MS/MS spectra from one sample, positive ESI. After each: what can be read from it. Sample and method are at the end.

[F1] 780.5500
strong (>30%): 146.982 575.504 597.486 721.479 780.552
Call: C42H80NNaO8P+; most likely C42H80NO8P as [M+Na]+. No structure assigned. Class: Glycerophospholipids. (p = 0.83). Eluted at 18.9 min.
Annotated peaks: m/z 146.982 C2H5NaO4P+; m/z 575.504 C37H67O4+; m/z 721.479 C39H71NaO8P+ loss of C3H9N; m/z 780.552 C42H80NNaO8P+ precursor

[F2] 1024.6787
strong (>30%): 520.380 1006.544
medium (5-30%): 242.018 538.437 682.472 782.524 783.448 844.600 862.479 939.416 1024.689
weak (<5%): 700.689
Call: Ion formula probably C52H98NO18+. This scan alone may not settle the call. Much of the strong signal is not assigned to this ion. Eluted at 17.7 min.

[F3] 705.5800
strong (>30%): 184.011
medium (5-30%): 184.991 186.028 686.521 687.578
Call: Ion formula probably C40H82O7P+. This scan alone may not settle the call. Much of the strong signal is not assigned to this ion. Eluted at 18.3 min.

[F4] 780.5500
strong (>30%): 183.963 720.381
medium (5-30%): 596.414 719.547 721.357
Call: Ion formula probably C44H79NO8P+. Eluted at 17.6 min.

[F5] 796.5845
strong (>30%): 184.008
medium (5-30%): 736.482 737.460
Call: Ion formula probably C45H83NO8P+. This scan alone may not settle the call. Eluted at 19.7 min.

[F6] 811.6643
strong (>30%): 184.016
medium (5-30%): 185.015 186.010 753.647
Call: A weak lead: SM 42:3;O2, C47H91N2O6P, [M+H]+. This scan alone may not settle the call. (p = 0.60). Eluted at 19.4 min.
Annotated peaks: m/z 184.016 C7H7NO3P+

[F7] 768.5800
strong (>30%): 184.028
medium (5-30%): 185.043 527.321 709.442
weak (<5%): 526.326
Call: Ion formula probably C44H81NO7P+. What was isolated is the M+2 isotope of that ion. (p = 0.54). Eluted at 19.7 min.

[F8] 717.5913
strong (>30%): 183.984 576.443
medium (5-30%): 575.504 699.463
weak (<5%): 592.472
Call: Ion formula probably C40H82N2O6P+. This scan alone may not settle the call. Eluted at 19.3 min.

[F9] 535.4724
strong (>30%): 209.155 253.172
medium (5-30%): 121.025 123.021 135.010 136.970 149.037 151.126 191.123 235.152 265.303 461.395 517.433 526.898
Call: Ion formula C34H63O4+; adduct and structure open. This scan alone may not settle the call. Eluted at 17.9 min.

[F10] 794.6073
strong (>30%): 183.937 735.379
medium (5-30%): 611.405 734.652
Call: Ion formula probably C46H85NO7P+. This scan alone may not settle the call. Much of the strong signal is not assigned to this ion. Eluted at 20.0 min.

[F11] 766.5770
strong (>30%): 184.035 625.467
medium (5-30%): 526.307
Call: Ion formula probably C44H81NO7P+. This scan alone may not settle the call. Eluted at 19.6 min.

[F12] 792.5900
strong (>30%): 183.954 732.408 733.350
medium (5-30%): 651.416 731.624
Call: Ion formula probably C46H83NO7P+. Much of the strong signal is not assigned to this ion. Eluted at 20.0 min.

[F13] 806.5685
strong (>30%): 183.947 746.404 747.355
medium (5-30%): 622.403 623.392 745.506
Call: Ion formula probably C46H81NO8P+. This scan alone may not settle the call. Much of the strong signal is not assigned to this ion. Eluted at 17.7 min.

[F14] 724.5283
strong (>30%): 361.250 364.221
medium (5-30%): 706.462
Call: Ion formula probably C41H75NO7P+. This scan alone may not settle the call. Eluted at 20.0 min.

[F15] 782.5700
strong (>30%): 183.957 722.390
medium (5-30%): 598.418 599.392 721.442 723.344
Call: Ion formula probably C44H81NO8P+. This scan alone may not settle the call. Much of the strong signal is not assigned to this ion. Eluted at 19.0 min.

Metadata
Sample origin: Homo sapiens
MS platform: LTQ Velos ETD
Sample: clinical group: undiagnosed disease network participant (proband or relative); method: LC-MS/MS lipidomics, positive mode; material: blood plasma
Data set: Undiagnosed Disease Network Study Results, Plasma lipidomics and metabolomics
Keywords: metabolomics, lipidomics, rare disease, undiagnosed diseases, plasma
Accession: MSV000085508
